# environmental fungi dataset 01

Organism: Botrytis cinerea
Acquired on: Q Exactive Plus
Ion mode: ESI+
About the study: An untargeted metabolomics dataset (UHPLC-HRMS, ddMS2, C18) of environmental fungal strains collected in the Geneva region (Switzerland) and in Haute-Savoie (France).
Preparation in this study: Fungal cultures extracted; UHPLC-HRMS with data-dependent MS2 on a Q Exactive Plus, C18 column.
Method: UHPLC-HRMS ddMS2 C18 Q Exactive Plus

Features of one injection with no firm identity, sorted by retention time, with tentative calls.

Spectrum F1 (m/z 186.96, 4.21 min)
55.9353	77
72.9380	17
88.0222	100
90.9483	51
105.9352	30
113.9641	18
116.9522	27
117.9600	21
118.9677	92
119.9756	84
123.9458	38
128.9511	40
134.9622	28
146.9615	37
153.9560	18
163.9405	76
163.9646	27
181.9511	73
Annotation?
Likely inorganic or metal-containing ion.

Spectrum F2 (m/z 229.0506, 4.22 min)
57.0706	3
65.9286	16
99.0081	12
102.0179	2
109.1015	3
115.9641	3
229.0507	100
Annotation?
Not annotated.

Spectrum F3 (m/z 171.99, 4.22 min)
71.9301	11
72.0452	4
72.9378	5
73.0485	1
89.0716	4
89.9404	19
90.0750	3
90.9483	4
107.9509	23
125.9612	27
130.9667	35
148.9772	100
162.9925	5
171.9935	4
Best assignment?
Likely inorganic or metal-containing ion.
